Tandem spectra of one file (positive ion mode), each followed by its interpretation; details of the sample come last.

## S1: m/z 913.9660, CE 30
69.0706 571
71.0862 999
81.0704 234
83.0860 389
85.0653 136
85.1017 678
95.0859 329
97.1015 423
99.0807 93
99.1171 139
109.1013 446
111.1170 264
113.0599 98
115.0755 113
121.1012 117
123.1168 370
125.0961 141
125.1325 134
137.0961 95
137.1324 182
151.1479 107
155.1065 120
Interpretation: Low-mass fragments fit 151.1479 C11H19+, 137.1324 C10H17+, 137.0961 C9H13O+, 125.1325 C9H17+, 125.0961 C8H13O+, 121.1012 C9H13+, 115.0755 C6H11O2+, 113.0599 C6H9O2+, 111.1170 C8H15+, 109.1013 C8H13+, 99.1171 C7H15+, 99.0807 C6H11O+, 97.1015 C7H13+, 95.0859 C7H11+, 85.1017 C6H13+, 85.0653 C5H9O+, 83.0860 C6H11+, 81.0704 C6H9+, 71.0862 C5H11+, 69.0706 C5H9+. Formula: undetermined. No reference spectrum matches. Elutes at 21.9 min.

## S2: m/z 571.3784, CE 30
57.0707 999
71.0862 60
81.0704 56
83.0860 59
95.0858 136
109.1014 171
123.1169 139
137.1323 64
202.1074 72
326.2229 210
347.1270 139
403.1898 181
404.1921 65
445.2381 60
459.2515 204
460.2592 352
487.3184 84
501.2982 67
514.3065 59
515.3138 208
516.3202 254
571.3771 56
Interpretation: Low-mass fragments fit 137.1323 C10H17+, 109.1014 C8H13+, 95.0858 C7H11+, 83.0860 C6H11+, 81.0704 C6H9+, 71.0862 C5H11+. Formula: undetermined. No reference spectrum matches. Elutes at 21.9 min.

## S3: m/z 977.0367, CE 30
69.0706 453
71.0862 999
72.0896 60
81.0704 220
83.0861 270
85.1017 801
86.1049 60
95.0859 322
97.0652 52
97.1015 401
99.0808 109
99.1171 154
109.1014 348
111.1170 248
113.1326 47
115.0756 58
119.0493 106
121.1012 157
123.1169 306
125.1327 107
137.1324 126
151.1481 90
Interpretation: Low-mass fragments fit 151.1481 C11H19+, 137.1324 C10H17+, 125.1327 C9H17+, 121.1012 C9H13+, 115.0756 C6H11O2+, 111.1170 C8H15+, 109.1014 C8H13+, 99.1171 C7H15+, 99.0808 C6H11O+, 97.1015 C7H13+, 97.0652 C6H9O+, 95.0859 C7H11+, 85.1017 C6H13+, 83.0861 C6H11+, 81.0704 C6H9+, 71.0862 C5H11+, 69.0706 C5H9+. Formula: undetermined. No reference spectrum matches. Elutes at 21.9 min.

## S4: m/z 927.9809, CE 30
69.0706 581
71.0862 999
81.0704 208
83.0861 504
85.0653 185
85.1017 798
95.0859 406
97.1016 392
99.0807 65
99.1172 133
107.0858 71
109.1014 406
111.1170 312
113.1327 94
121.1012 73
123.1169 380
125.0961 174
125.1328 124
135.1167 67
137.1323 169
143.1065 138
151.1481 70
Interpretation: Low-mass fragments fit 151.1481 C11H19+, 137.1323 C10H17+, 135.1167 C10H15+, 125.1328 C9H17+, 125.0961 C8H13O+, 121.1012 C9H13+, 113.1327 C8H17+, 111.1170 C8H15+, 109.1014 C8H13+, 107.0858 C8H11+, 99.1172 C7H15+, 99.0807 C6H11O+, 97.1016 C7H13+, 95.0859 C7H11+, 85.1017 C6H13+, 85.0653 C5H9O+, 83.0861 C6H11+, 81.0704 C6H9+, 71.0862 C5H11+, 69.0706 C5H9+. Formula: undetermined. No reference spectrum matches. Elutes at 22.0 min.

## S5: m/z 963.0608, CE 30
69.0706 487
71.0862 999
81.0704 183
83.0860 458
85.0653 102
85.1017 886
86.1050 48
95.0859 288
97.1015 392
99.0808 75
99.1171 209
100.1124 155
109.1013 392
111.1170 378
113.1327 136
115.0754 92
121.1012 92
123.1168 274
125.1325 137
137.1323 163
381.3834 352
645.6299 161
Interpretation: Low-mass fragments fit 137.1323 C10H17+, 125.1325 C9H17+, 121.1012 C9H13+, 115.0754 C6H11O2+, 113.1327 C8H17+, 111.1170 C8H15+, 109.1013 C8H13+, 100.1124 C6H14N+, 99.1171 C7H15+, 99.0808 C6H11O+, 97.1015 C7H13+, 95.0859 C7H11+, 85.1017 C6H13+, 85.0653 C5H9O+, 83.0860 C6H11+, 81.0704 C6H9+, 71.0862 C5H11+, 69.0706 C5H9+. Formula: undetermined. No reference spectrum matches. Elutes at 21.9 min.

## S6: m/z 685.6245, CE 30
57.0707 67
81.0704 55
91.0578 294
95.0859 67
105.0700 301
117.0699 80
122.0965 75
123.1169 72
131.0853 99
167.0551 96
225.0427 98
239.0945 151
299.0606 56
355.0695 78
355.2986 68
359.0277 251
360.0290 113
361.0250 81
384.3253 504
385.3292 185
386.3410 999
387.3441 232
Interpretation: Low-mass fragments fit 131.0853 C10H11+, 122.0965 C8H12N+, 117.0699 C9H9+, 105.0700 C8H9+, 95.0859 C7H11+, 81.0704 C6H9+. Ranked ion formulas (unconfirmed): C42H86O4P+ 0.25. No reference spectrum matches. Elutes at 21.9 min.

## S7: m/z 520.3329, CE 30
57.0707 259 (C4H9+)
69.0705 96 (C5H9+)
71.0862 173 (C5H11+)
81.0704 83 (C6H9+)
83.0860 73 (C6H11+)
85.0652 23
85.1017 81 (C6H13+)
87.0445 69 (C4H7O2+)
89.0602 999 (C4H9O2+)
95.0858 70 (C7H11+)
97.1015 105 (C7H13+)
107.0857 30
109.1015 73 (C8H13+)
111.1171 44 (C8H15+)
123.1169 125
133.0858 437 (C6H13O3+)
134.0894 25
163.1478 26
177.0545 192 (C10H9O3+)
177.1120 40 (C8H17O4+)
184.0730 39
264.2679 38
Interpretation: Tentatively undecaethylene glycol, OCCOCCOCCOCCOCCOCCOCCOCCOCCOCCOCCO (C22H46O12, [M+NH4]+). Likely class: Organooxygen compounds. Elutes at 21.9 min.
Chance of each structure for C22H46O12 [M+NH4]+: undecaethylene glycol, OCCOCCOCCOCCOCCOCCOCCOCCOCCOCCOCCO (64%); something else (36%)

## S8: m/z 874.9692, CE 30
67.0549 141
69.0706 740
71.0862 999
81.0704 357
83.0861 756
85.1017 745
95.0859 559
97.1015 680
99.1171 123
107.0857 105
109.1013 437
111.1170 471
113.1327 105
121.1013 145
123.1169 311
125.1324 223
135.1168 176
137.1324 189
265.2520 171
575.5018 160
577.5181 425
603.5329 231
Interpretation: Low-mass fragments fit 137.1324 C10H17+, 135.1168 C10H15+, 125.1324 C9H17+, 121.1013 C9H13+, 113.1327 C8H17+, 111.1170 C8H15+, 109.1013 C8H13+, 107.0857 C8H11+, 99.1171 C7H15+, 97.1015 C7H13+, 95.0859 C7H11+, 85.1017 C6H13+, 83.0861 C6H11+, 81.0704 C6H9+, 71.0862 C5H11+, 69.0706 C5H9+, 67.0549 C5H7+. Formula: undetermined. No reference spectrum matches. Elutes at 21.9 min.

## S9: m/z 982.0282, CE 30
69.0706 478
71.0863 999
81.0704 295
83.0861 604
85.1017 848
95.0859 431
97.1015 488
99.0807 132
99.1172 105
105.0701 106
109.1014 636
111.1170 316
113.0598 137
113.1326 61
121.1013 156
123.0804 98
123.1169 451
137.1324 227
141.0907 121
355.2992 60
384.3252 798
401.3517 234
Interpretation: Low-mass fragments fit 137.1324 C10H17+, 123.0804 C8H11O+, 121.1013 C9H13+, 113.1326 C8H17+, 113.0598 C6H9O2+, 111.1170 C8H15+, 109.1014 C8H13+, 105.0701 C8H9+, 99.1172 C7H15+, 99.0807 C6H11O+, 97.1015 C7H13+, 95.0859 C7H11+, 85.1017 C6H13+, 83.0861 C6H11+, 81.0704 C6H9+, 71.0863 C5H11+, 69.0706 C5H9+. Formula: undetermined. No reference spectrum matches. Elutes at 22.0 min.

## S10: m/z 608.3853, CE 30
57.0707 202 (C4H9+)
69.0706 63 (C5H9+)
71.0863 66 (C5H11+)
81.0704 49 (C6H9+)
85.1017 61 (C6H13+)
87.0446 152 (C4H7O2+)
89.0602 999 (C4H9O2+ from *CCOCCO)
91.0578 121
95.0858 54 (C7H11+)
97.1015 61 (C7H13+)
107.0706 55 (C4H11O3+ from *OCCOCCO)
109.1013 64 (C8H13+)
123.1169 58
133.0858 631 (C6H13O3+ from *CCOCCOCCO)
177.1120 62 (C8H17O4+ from *CCOCCOCCOCCO)
239.0948 57
285.0095 55
299.0604 49 (C9H15O11+)
308.2939 169
310.3106 67 (C20H40NO+)
327.0143 41
355.0687 215
Interpretation: [M+NH4]+ of C26H54O14, probably HO-PEG13-OH, OCCOCCOCCOCCOCCOCCOCCOCCOCCOCCOCCOCCOCCO. Likely class: Organooxygen compounds. Elutes at 22.0 min.
Chance of each structure for C26H54O14 [M+NH4]+: HO-PEG13-OH, OCCOCCOCCOCCOCCOCCOCCOCCOCCOCCOCCOCCOCCO (83%); something else (17%)

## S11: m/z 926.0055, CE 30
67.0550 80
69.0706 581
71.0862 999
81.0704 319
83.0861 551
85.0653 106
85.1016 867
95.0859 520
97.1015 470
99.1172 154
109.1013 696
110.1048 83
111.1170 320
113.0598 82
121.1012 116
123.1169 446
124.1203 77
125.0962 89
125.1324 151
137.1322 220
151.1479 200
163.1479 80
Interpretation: Low-mass fragments fit 163.1479 C12H19+, 151.1479 C11H19+, 137.1322 C10H17+, 125.1324 C9H17+, 125.0962 C8H13O+, 121.1012 C9H13+, 113.0598 C6H9O2+, 111.1170 C8H15+, 109.1013 C8H13+, 99.1172 C7H15+, 97.1015 C7H13+, 95.0859 C7H11+, 85.1016 C6H13+, 85.0653 C5H9O+, 83.0861 C6H11+, 81.0704 C6H9+, 71.0862 C5H11+, 69.0706 C5H9+, 67.0550 C5H7+. Formula: undetermined. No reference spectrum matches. Elutes at 21.9 min.

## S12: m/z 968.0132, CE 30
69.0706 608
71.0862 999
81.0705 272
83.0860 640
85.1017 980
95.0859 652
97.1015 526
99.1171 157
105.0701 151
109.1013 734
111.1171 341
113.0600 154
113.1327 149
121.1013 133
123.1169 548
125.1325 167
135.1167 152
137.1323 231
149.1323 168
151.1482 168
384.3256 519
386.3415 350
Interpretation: Low-mass fragments fit 151.1482 C11H19+, 149.1323 C11H17+, 137.1323 C10H17+, 135.1167 C10H15+, 125.1325 C9H17+, 121.1013 C9H13+, 113.1327 C8H17+, 113.0600 C6H9O2+, 111.1171 C8H15+, 109.1013 C8H13+, 105.0701 C8H9+, 99.1171 C7H15+, 97.1015 C7H13+, 95.0859 C7H11+, 85.1017 C6H13+, 83.0860 C6H11+, 81.0705 C6H9+, 71.0862 C5H11+, 69.0706 C5H9+. Formula: undetermined. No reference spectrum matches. Elutes at 22.0 min.

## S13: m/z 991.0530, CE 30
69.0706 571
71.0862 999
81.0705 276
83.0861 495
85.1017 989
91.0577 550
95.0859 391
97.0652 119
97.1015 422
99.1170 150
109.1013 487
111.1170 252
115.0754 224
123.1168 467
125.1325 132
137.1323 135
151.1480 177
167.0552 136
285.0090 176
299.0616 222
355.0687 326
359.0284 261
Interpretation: Low-mass fragments fit 151.1480 C11H19+, 137.1323 C10H17+, 125.1325 C9H17+, 115.0754 C6H11O2+, 111.1170 C8H15+, 109.1013 C8H13+, 99.1170 C7H15+, 97.1015 C7H13+, 97.0652 C6H9O+, 95.0859 C7H11+, 85.1017 C6H13+, 83.0861 C6H11+, 81.0705 C6H9+, 71.0862 C5H11+, 69.0706 C5H9+. Formula: undetermined. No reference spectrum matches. Elutes at 21.9 min.

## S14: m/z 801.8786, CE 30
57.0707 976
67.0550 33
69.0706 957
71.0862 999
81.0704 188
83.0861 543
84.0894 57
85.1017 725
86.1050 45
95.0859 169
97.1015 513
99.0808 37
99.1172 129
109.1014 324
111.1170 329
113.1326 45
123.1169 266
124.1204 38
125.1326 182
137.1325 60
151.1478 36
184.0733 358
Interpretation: Low-mass fragments fit 137.1325 C10H17+, 125.1326 C9H17+, 111.1170 C8H15+, 109.1014 C8H13+, 99.1172 C7H15+, 97.1015 C7H13+, 95.0859 C7H11+, 85.1017 C6H13+, 83.0861 C6H11+, 81.0704 C6H9+, 71.0862 C5H11+, 69.0706 C5H9+. Formula: undetermined. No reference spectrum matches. Elutes at 22.0 min.

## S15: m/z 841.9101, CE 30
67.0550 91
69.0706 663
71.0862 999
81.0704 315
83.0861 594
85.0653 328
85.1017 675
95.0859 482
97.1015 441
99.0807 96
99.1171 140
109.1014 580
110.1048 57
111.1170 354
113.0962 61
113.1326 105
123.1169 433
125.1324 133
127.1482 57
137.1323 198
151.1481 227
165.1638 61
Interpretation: Low-mass fragments fit 165.1638 C12H21+, 151.1481 C11H19+, 137.1323 C10H17+, 127.1482 C9H19+, 125.1324 C9H17+, 113.1326 C8H17+, 113.0962 C7H13O+, 111.1170 C8H15+, 109.1014 C8H13+, 99.1171 C7H15+, 99.0807 C6H11O+, 97.1015 C7H13+, 95.0859 C7H11+, 85.1017 C6H13+, 85.0653 C5H9O+, 83.0861 C6H11+, 81.0704 C6H9+, 71.0862 C5H11+, 69.0706 C5H9+, 67.0550 C5H7+. Formula: undetermined. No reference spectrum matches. Elutes at 21.9 min.

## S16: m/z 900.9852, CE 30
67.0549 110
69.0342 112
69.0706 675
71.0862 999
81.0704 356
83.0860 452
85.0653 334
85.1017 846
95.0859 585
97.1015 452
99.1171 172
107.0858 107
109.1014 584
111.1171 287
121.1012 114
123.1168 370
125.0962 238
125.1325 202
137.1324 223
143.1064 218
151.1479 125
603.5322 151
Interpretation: Low-mass fragments fit 151.1479 C11H19+, 137.1324 C10H17+, 125.1325 C9H17+, 125.0962 C8H13O+, 121.1012 C9H13+, 111.1171 C8H15+, 109.1014 C8H13+, 107.0858 C8H11+, 99.1171 C7H15+, 97.1015 C7H13+, 95.0859 C7H11+, 85.1017 C6H13+, 85.0653 C5H9O+, 83.0860 C6H11+, 81.0704 C6H9+, 71.0862 C5H11+, 69.0706 C5H9+, 69.0342 C4H5O+, 67.0549 C5H7+. Formula: undetermined. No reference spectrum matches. Elutes at 21.9 min.

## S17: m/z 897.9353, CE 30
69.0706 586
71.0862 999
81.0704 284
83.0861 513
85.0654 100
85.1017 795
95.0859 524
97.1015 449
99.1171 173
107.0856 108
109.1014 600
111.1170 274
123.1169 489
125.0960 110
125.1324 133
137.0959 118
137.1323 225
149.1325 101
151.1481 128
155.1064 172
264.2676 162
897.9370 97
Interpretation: Low-mass fragments fit 151.1481 C11H19+, 149.1325 C11H17+, 137.1323 C10H17+, 125.1324 C9H17+, 125.0960 C8H13O+, 111.1170 C8H15+, 109.1014 C8H13+, 107.0856 C8H11+, 99.1171 C7H15+, 97.1015 C7H13+, 95.0859 C7H11+, 85.1017 C6H13+, 85.0654 C5H9O+, 83.0861 C6H11+, 81.0704 C6H9+, 71.0862 C5H11+, 69.0706 C5H9+. Formula: undetermined. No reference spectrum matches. Elutes at 21.9 min.

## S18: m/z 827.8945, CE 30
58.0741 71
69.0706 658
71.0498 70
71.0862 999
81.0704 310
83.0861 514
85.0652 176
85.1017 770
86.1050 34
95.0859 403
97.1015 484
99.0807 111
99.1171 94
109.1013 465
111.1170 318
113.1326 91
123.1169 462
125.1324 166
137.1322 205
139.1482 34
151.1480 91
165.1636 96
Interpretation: Low-mass fragments fit 165.1636 C12H21+, 151.1480 C11H19+, 137.1322 C10H17+, 125.1324 C9H17+, 113.1326 C8H17+, 111.1170 C8H15+, 109.1013 C8H13+, 99.1171 C7H15+, 99.0807 C6H11O+, 97.1015 C7H13+, 95.0859 C7H11+, 85.1017 C6H13+, 85.0652 C5H9O+, 83.0861 C6H11+, 81.0704 C6H9+, 71.0862 C5H11+, 71.0498 C4H7O+, 69.0706 C5H9+. Formula: undetermined. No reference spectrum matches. Elutes at 21.9 min.

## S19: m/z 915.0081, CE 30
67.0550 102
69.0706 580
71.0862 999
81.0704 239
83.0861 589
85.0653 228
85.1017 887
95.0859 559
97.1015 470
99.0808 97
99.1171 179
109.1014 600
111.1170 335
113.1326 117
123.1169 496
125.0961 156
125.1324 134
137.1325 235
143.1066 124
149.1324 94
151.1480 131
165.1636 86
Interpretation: Low-mass fragments fit 165.1636 C12H21+, 151.1480 C11H19+, 149.1324 C11H17+, 143.1066 C8H15O2+, 137.1325 C10H17+, 125.1324 C9H17+, 125.0961 C8H13O+, 113.1326 C8H17+, 111.1170 C8H15+, 109.1014 C8H13+, 99.1171 C7H15+, 99.0808 C6H11O+, 97.1015 C7H13+, 95.0859 C7H11+, 85.1017 C6H13+, 85.0653 C5H9O+, 83.0861 C6H11+, 81.0704 C6H9+, 71.0862 C5H11+, 69.0706 C5H9+, 67.0550 C5H7+. Formula: undetermined. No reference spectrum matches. Elutes at 22.0 min.

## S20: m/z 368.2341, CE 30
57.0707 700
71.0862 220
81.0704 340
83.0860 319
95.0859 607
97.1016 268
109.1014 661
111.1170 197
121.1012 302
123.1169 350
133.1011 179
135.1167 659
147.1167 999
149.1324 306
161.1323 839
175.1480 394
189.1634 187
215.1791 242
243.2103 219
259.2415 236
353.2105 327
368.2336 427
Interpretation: Low-mass fragments fit 161.1323 C12H17+, 149.1324 C11H17+, 147.1167 C11H15+, 135.1167 C10H15+, 133.1011 C10H13+, 121.1012 C9H13+, 111.1170 C8H15+, 109.1014 C8H13+, 97.1016 C7H13+, 95.0859 C7H11+, 83.0860 C6H11+, 81.0704 C6H9+, 71.0862 C5H11+. Formula: undetermined. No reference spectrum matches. Elutes at 21.9 min.

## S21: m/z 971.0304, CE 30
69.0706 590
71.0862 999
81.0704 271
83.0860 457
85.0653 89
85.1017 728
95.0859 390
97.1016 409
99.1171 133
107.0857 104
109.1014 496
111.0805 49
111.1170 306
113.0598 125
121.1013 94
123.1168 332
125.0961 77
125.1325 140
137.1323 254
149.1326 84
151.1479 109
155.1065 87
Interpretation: Low-mass fragments fit 151.1479 C11H19+, 149.1326 C11H17+, 137.1323 C10H17+, 125.1325 C9H17+, 125.0961 C8H13O+, 121.1013 C9H13+, 113.0598 C6H9O2+, 111.1170 C8H15+, 109.1014 C8H13+, 107.0857 C8H11+, 99.1171 C7H15+, 97.1016 C7H13+, 95.0859 C7H11+, 85.1017 C6H13+, 85.0653 C5H9O+, 83.0860 C6H11+, 81.0704 C6H9+, 71.0862 C5H11+, 69.0706 C5H9+. Formula: undetermined. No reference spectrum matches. Elutes at 21.9 min.

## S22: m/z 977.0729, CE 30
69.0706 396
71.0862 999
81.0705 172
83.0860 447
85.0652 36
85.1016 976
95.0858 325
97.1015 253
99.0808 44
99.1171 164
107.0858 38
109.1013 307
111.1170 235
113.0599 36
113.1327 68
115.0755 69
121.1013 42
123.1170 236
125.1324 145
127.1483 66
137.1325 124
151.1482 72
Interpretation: Low-mass fragments fit 151.1482 C11H19+, 137.1325 C10H17+, 127.1483 C9H19+, 125.1324 C9H17+, 115.0755 C6H11O2+, 113.1327 C8H17+, 111.1170 C8H15+, 109.1013 C8H13+, 99.1171 C7H15+, 97.1015 C7H13+, 95.0858 C7H11+, 85.1016 C6H13+, 83.0860 C6H11+, 81.0705 C6H9+, 71.0862 C5H11+, 69.0706 C5H9+. Formula: undetermined. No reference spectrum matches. Elutes at 22.0 min.

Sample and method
Sample origin: Cricetulus griseus
Instrument: Thermo Q Exactive Orbitrap
Study design: Lipidomics of Golgi membrane from Chinese hamster ovary cells to detect short acyl chain phosphatidylcholines. The finding suggests how short phosphatidic acid and diacylglycerol could be generated for COPI vesicle fission. Only one run is present, so there is no comparison.
Material: Golgi membrane from CHO cells
Extract: acidified chloroform/methanol (1:2)
Run details: Golgi membrane sample; chromatography: Reversed phase; ACQUITY BEH C8 column (2.1 × 100 mm, 1.7 µm)
Data set: Analysis of short chain phosphatidylcholine (PC) on the Golgi membrane
